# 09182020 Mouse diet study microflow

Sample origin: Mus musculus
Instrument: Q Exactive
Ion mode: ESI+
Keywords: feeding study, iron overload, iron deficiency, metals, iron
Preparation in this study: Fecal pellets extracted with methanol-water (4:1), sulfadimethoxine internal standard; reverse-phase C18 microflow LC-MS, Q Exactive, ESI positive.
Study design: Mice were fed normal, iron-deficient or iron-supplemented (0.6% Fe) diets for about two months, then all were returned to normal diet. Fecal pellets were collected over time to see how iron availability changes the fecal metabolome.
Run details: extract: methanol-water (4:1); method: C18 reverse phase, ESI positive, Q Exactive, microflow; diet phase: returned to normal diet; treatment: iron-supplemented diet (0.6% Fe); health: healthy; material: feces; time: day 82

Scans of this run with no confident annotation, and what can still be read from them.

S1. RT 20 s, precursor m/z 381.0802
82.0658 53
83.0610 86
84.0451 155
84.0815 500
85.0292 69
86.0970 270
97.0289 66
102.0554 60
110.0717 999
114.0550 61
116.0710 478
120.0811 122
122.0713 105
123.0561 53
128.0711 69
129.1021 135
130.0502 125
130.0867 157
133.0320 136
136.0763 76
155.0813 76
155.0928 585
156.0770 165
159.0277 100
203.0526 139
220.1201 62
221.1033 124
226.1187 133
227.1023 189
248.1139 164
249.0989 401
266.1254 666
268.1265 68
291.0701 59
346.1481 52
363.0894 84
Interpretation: By mass alone: 156.0770 C6H10N3O2+, 155.0928 C6H11N4O+, 136.0763 C8H10NO+, 130.0867 C6H12NO2+, 130.0502 C5H8NO3+, 128.0711 C6H10NO2+, 123.0561 C6H7N2O+, 122.0713 C6H8N3+, 120.0811 C8H10N+, 116.0710 C5H10NO2+, 114.0550 C5H8NO2+, 110.0717 C5H8N3+, 102.0554 C4H8NO2+, 97.0289 C5H5O2+, 86.0970 C5H12N+, 85.0292 C4H5O2+, 84.0815 C5H10N+, 84.0451 C4H6NO+, 83.0610 C4H7N2+, 82.0658 C5H8N+. Commonly read as 110.0717 (histidine immonium), 86.0970 (leucine or isoleucine immonium), 84.0815 (lysine or pipecolate immonium), though other structures fit.

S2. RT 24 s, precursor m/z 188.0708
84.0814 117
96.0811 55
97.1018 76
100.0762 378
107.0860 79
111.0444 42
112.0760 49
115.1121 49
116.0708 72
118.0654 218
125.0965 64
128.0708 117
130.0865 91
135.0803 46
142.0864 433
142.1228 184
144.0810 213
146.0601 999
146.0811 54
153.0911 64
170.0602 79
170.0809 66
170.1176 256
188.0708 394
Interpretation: The ion is C11H10NO2+.

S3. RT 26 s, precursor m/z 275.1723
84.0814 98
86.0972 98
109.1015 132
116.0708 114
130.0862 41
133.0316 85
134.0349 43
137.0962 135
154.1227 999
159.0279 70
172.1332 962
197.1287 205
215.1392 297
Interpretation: By mass alone: 154.1227 C9H16NO+, 137.0962 C9H13O+, 116.0708 C5H10NO2+, 109.1015 C8H13+, 86.0972 C5H12N+, 84.0814 C5H10N+.

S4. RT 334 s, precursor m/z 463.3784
81.0706 78 C6H9+
95.0860 62 C7H11+
109.1012 52 C8H13+
149.0962 999 C10H13O+
175.1118 125 C12H15O+
189.1274 750 C13H17O+
203.1435 130 C14H19O+
427.3627 81
Interpretation: Ion C29H51O4+, likely [M+H]+ of C29H50O4; structure open.

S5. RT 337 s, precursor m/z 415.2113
81.0704 43 C6H9+
95.0862 48 C7H11+
107.0859 58 C8H11+
119.0858 999 C9H11+
133.1014 41 C10H13+
135.0805 51 C9H11O+
147.1175 43 C11H15+
159.1167 43 C12H15+
338.2564 89
356.2661 164
374.2781 98
397.3101 129
Interpretation: Best ion formula, uncertain: C24H31O6+.

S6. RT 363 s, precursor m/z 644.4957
85.1021 180 C6H13+
87.0450 71 C4H7O2+
89.0603 999 C4H9O2+
113.9647 52
116.0588 51
117.0918 92 C6H13O2+
133.0860 457 C6H13O3+
177.1126 158 C8H17O4+
211.9317 55
229.2161 80 C14H29O2+
599.4424 81
644.4993 268 C32H70NO11+ precursor
Interpretation: Tentatively CCCCCCCCCCCCOCCOCCOCCOCCOCCOCCOCCOCCOCCOCCO or a related isomer (C32H66O11, [M+NH4]+).
Ranked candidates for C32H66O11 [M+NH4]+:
  CCCCCCCCCCCCOCCOCCOCCOCCOCCOCCOCCOCCOCCOCCO: 0.64
  CC(C)CC(C)CC(CC(C)C)OCCOCCOCCOCCOCCOCCOCCOCCOCCOCCO: 0.03
  something else: 0.33

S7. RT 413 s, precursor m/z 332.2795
91.0547 999 C7H7+
95.0853 156 C7H11+
240.2690 586 C16H34N+ (loss of C2H4O4)
279.6952 192
288.7020 226
293.0967 151
309.8748 155
320.0241 165
Interpretation: Best ion formula, uncertain: C18H38NO4+.

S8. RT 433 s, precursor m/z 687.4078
241.0317 138 C8H10NaO7+
469.3659 999 C29H50NaO3+
687.4119 161 C37H60NaO10+ precursor
Interpretation: Best ion formula, uncertain: C37H60NaO10+. This scan alone may not settle the call.
